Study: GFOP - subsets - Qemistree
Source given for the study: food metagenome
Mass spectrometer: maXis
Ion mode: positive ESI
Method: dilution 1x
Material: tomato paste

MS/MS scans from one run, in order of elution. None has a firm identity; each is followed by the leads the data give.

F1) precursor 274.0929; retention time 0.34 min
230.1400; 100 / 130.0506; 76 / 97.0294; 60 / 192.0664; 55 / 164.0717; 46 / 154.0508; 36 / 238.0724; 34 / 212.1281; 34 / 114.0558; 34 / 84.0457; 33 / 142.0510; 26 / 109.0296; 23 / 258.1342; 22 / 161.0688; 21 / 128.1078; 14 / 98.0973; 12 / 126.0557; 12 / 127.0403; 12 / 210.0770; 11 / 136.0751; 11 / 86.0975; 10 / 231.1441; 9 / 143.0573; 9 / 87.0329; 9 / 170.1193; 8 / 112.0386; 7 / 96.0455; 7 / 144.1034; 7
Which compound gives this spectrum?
Ion formula C11H16NO7+; adduct and structure open. A better scan would help confirm this. (p = 0.96).
Chance of each structure for C11H17NO8 [M+H-H2O]+: O=C(O)C1CCC(=O)N1CC1(O)OCC(O)C(O)C1O (0.07); N-Fructosyl pyroglutamate, O=C(O)C1CCC(=O)N1CC1(O)OC(CO)C(O)C1O (0.07); other (0.86)
Fragment ions: m/z 238.0724 C11H12NO5+ (2 H2O lost); m/z 210.0770 C10H12NO4+ (CH2O2 + H2O lost); m/z 192.0664 C10H10NO3+ (CH6O4 lost); m/z 164.0717 C9H10NO2+; m/z 154.0508 C7H8NO3+; m/z 144.1034 C7H14NO2+; m/z 142.0510 C6H8NO3+; m/z 130.0506 C5H8NO3+; m/z 128.1078 C7H14NO+; m/z 127.0403 C6H7O3+; m/z 126.0557 C6H8NO2+; m/z 114.0558 C5H8NO2+; m/z 109.0296 C6H5O2+; m/z 98.0973 C6H12N+; m/z 97.0294 C5H5O2+; m/z 96.0455 C5H6NO+; m/z 86.0975 C5H12N+; m/z 84.0457 C4H6NO+

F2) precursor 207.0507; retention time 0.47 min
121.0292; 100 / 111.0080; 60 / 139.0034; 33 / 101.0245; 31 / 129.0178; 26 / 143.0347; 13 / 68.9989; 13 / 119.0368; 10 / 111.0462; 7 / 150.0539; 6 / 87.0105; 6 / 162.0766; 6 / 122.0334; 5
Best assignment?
Likely formula C7H10O7 ([M+H]+, ion C7H11O7+).

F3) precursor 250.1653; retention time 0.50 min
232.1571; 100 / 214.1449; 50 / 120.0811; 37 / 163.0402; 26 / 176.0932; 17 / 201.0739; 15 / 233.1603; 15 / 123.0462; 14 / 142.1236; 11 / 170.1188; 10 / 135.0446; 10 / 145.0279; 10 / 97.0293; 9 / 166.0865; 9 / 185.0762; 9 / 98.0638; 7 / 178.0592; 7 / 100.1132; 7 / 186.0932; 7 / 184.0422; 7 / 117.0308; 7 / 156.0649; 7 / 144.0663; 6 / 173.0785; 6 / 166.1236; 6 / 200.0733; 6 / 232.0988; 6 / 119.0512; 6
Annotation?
Likely formula C11H23NO5 ([M+H]+, ion C11H24NO5+). (p = 0.70).
Fragment ions: m/z 232.1571 C11H22NO4+ (H2O lost); m/z 214.1449 C11H20NO3+ (2 H2O lost); m/z 176.0932 C7H14NO4+ (C4H10O lost); m/z 170.1188 C9H16NO2+ (C2H8O3 lost); m/z 166.1236 C10H16NO+ (CH8O4 lost); m/z 166.0865 C9H12NO2+ (C2H12O3 lost); m/z 142.1236 C8H16NO+; m/z 135.0446 C8H7O2+; m/z 120.0811 C8H10N+; m/z 100.1132 C6H14N+; m/z 97.0293 C5H5O2+

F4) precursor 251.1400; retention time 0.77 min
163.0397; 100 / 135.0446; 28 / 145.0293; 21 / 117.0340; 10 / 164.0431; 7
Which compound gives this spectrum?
[M+H]+ of C13H18N2O3, probably Caffeoyl putrescin, NCCCCNC(=O)C=Cc1ccc(O)c(O)c1. Class: Cinnamic acids and derivatives. (p = 0.88).
Chance of each structure for C13H18N2O3 [M+H]+: Caffeoyl putrescin, NCCCCNC(=O)C=Cc1ccc(O)c(O)c1 (0.88); other (0.12)
Fragment ions: m/z 163.0397 C9H7O3+ caffeoyl acylium; m/z 135.0446 C8H7O2+ (piece *C=Cc1ccc(O)c(O)c1); m/z 117.0340 C8H5O+

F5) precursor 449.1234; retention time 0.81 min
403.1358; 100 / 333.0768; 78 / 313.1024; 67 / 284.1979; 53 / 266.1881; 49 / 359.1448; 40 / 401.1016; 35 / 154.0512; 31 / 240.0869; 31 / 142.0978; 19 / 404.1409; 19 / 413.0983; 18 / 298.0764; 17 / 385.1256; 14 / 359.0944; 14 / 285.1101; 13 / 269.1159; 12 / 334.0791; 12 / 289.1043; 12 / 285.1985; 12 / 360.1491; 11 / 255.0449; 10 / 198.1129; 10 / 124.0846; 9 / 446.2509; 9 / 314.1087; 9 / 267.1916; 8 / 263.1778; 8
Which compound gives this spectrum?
Fragments with one fitting formula: 154.0512 C7H8NO3+, 142.0978 C6H12N3O+. No formula scored well. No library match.

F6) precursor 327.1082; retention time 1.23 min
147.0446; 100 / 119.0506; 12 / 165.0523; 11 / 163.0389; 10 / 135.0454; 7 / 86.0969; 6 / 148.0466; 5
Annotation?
Likely Coumaroyl Hexoside, O=C(C=Cc1ccc(O)cc1)OC1OC(CO)C(O)C(O)C1O or a close isomer (C15H18O8, [M+H]+). Class: Cinnamic acids and derivatives. (p = 0.79).
Chance of each structure for C15H18O8 [M+H]+: Coumaroyl Hexoside, O=C(C=Cc1ccc(O)cc1)OC1OC(CO)C(O)C(O)C1O (0.16); O=C(O)C=Cc1ccc(OC2OC(CO)C(O)C(O)C2O)cc1 (0.07); O=C(C=Cc1ccccc1O)OC1OC(CO)C(O)C(O)C1O (0.04); O=C(C=Cc1ccc(O)cc1)OCC1OC(O)C(O)C(O)C1O (0.03); O=c1ccc2c(o1)CC(OC1OC(CO)C(O)C(O)C1O)C=C2 (0.03); other (0.67)
Fragment ions: m/z 147.0446 C9H7O2+; m/z 135.0454 C8H7O2+; m/z 119.0506 C8H7O+

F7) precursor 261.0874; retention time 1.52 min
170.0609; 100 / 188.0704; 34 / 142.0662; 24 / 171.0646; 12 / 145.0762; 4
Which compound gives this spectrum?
Fragments with one fitting formula: 142.0662 C10H8N+. No formula scored well. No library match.

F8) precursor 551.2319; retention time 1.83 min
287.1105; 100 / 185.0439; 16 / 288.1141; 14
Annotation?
Tentative composition C22H40NaO14+. (p = 0.70).
Fragment ions: m/z 287.1105 C11H20NaO7+; m/z 185.0439 C6H10NaO5+

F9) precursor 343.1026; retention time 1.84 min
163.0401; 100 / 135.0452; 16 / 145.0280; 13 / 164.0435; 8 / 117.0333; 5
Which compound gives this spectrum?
Tentatively Caffeic acid hexoside, O=C(C=Cc1ccc(O)c(O)c1)OC1OC(CO)C(O)C(O)C1O or a related isomer (C15H18O9, [M+H]+). Class: Cinnamic acids and derivatives. (p = 0.60).
Chance of each structure for C15H18O9 [M+H]+: Caffeic acid hexoside, O=C(C=Cc1ccc(O)c(O)c1)OC1OC(CO)C(O)C(O)C1O (0.60); Caffeic acid 3-glucoside, O=C(O)C=Cc1ccc(O)c(OC2OC(CO)C(O)C(O)C2O)c1 (0.04); other (0.36)
Fragment ions: m/z 163.0401 C9H7O3+; m/z 135.0452 C8H7O2+; m/z 117.0333 C8H5O+

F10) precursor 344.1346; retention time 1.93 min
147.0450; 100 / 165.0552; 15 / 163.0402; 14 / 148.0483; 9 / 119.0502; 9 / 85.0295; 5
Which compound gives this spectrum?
Tentatively Coumaroyl Hexoside, O=C(C=Cc1ccc(O)cc1)OC1OC(CO)C(O)C(O)C1O or a related isomer (C15H18O8, [M+NH4]+). Class: Cinnamic acids and derivatives. (p = 0.56).
Chance of each structure for C15H18O8 [M+NH4]+: Coumaroyl Hexoside, O=C(C=Cc1ccc(O)cc1)OC1OC(CO)C(O)C(O)C1O (0.56); O=C(C=Cc1ccccc1O)OC1OC(CO)C(O)C(O)C1O (0.05); O=C(C=Cc1ccc(O)cc1)OCC1OC(O)C(O)C(O)C1O (0.04); O=C(O)C=Cc1ccc(OC2OC(CO)C(O)C(O)C2O)cc1 (0.04); other (0.31)
Fragment ions: m/z 165.0552 C9H9O3+; m/z 163.0402 C9H7O3+; m/z 147.0450 C9H7O2+; m/z 119.0502 C8H7O+; m/z 85.0295 C4H5O2+

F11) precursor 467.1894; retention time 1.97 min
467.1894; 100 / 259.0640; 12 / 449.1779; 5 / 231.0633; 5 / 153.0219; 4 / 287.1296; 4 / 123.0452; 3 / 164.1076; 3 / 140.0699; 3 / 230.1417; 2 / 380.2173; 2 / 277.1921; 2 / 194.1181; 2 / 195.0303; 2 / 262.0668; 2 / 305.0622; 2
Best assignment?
Tentative composition C21H32NaO10+. A better scan would help confirm this.

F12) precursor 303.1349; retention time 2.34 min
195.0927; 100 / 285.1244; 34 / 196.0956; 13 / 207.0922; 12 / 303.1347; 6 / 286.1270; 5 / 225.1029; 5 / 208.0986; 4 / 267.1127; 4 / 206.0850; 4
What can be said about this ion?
[M+H]+ of C16H18N2O4; best candidate, uncertain: Aspergillspin B, OCC(O)C(O)CC(O)c1nccc2c1[nH]c1ccccc12. Class: Harmala alkaloids. (p = 0.63).
Chance of each structure for C16H18N2O4 [M+H]+: Aspergillspin B, OCC(O)C(O)CC(O)c1nccc2c1[nH]c1ccccc12 (0.63); other (0.37)
Fragment ions: m/z 303.1347 C16H19N2O4+ precursor; m/z 285.1244 C16H17N2O3+ (H2O lost); m/z 225.1029 C14H13N2O+ (C2H6O3 lost); m/z 208.0986 C11H14NO3+ (C5H5NO lost); m/z 207.0922 C14H11N2+ (C2H8O4 lost); m/z 195.0927 C13H11N2+

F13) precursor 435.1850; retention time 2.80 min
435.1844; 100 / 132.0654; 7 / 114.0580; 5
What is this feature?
Ion formula C17H32NaO11+; adduct and structure open. This ion alone may not settle the call.

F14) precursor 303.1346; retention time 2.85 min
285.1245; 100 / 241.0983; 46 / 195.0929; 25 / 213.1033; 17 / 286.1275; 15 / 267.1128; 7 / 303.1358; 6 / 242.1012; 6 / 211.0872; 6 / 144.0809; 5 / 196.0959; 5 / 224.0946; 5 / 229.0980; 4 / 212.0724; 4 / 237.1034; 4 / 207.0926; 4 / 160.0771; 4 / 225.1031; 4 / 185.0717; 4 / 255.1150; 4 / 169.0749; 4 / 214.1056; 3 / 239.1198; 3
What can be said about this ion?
[M+H]+ of C16H18N2O4; best candidate, uncertain: Aspergillspin B, OCC(O)C(O)CC(O)c1nccc2c1[nH]c1ccccc12. Class: Harmala alkaloids. (p = 0.51).
Chance of each structure for C16H18N2O4 [M+H]+: Aspergillspin B, OCC(O)C(O)CC(O)c1nccc2c1[nH]c1ccccc12 (0.51); OCC1C(O)C(O)C(O)c2nc(C=Cc3ccccc3)cn21 (0.07); CC(O)C(O)C=C1NC(C(=O)O)Cc2c1[nH]c1ccccc21 (in silico) (0.03); other (0.39)
Fragment ions: m/z 303.1358 C16H19N2O4+ precursor; m/z 285.1245 C16H17N2O3+ (H2O lost); m/z 241.0983 C14H13N2O2+ (C2H6O2 lost); m/z 237.1034 C15H13N2O+ (CH6O3 lost); m/z 229.0980 C13H13N2O2+ (C3H6O2 lost); m/z 213.1033 C13H13N2O+ (C3H6O3 lost); m/z 212.0724 C13H10NO2+ (C3H9NO2 lost); m/z 211.0872 C13H11N2O+ (C3H8O3 lost); m/z 195.0929 C13H11N2+; m/z 144.0809 C10H10N+

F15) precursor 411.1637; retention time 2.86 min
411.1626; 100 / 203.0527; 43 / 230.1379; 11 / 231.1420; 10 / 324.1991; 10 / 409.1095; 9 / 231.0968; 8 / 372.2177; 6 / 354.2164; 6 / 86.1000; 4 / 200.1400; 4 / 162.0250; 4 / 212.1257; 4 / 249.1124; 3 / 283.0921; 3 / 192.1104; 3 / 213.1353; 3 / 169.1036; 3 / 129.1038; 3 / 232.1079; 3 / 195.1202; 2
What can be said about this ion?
Tentative composition C18H28NaO9+.

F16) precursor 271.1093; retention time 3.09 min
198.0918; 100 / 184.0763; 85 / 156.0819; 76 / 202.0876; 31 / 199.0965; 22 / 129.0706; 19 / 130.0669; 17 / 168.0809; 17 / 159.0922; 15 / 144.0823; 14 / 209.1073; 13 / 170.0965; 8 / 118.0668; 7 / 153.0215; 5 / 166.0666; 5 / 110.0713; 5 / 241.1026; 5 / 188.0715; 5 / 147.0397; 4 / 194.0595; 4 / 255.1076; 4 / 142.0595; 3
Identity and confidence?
Fragments with one fitting formula: 159.0922 C10H11N2+, 156.0819 C11H10N+, 144.0823 C10H10N+, 130.0669 C9H8N+, 129.0706 C10H9+, 118.0668 C8H8N+. Possible markers: 159.0922 (tryptophan immonium), 130.0669 (indole methylene). Ranked ion formulas (unconfirmed): C15H15N2O3+ (80% of fragment height). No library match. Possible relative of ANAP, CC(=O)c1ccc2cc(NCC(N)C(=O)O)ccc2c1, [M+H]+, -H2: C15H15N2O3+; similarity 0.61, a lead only.

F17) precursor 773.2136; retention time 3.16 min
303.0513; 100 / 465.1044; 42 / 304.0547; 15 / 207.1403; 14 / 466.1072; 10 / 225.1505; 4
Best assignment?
Tentatively CC1OC(OCC2OC(Oc3cc(O)c4c(=O)c(OC5OC(CO)C(O)C(O)C5O)c(-c5ccc(O)c(O)c5)oc4c3)C(O)C(O)C2O)C(O)C(O)C1O or a related isomer (C33H40O21, [M+H]+). (p = 0.53).
Fragment ions: m/z 465.1044 C21H21O12+; m/z 303.0513 C15H11O7+; m/z 207.1403 C13H19O2+

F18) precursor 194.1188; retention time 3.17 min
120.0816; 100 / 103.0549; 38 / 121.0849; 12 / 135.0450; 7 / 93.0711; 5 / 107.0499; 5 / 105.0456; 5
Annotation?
[M+H]+ of C11H15NO2; best candidate, uncertain: Ethyl L-phenylalanate, CCOC(=O)C(N)Cc1ccccc1. Class: Carboxylic acids and derivatives. (p = 0.63).
Chance of each structure for C11H15NO2 [M+H]+: Ethyl L-phenylalanate, CCOC(=O)C(N)Cc1ccccc1 (0.63); other (0.37)
Fragment ions: m/z 135.0450 C8H7O2+ (C3H9N lost); m/z 120.0816 C8H10N+ (C3H6O2 lost); m/z 107.0499 C7H7O+ (C4H9NO lost); m/z 103.0549 C8H7+ (C3H9NO2 lost); m/z 93.0711 C7H9+

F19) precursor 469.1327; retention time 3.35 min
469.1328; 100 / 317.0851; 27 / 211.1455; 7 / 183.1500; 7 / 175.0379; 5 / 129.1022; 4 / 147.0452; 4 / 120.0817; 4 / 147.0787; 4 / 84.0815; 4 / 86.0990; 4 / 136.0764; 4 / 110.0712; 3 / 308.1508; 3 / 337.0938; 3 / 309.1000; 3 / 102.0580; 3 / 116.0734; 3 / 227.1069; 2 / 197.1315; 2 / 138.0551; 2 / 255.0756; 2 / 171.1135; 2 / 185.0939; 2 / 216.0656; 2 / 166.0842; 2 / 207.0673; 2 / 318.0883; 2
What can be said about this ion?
Fragments with one fitting formula: 120.0817 C8H10N+, 110.0712 C5H8N3+, 84.0815 C5H10N+. Possible markers: 120.0817 (phenylalanine immonium), 84.0815 (lysine or pipecolate immonium). No formula scored well. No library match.
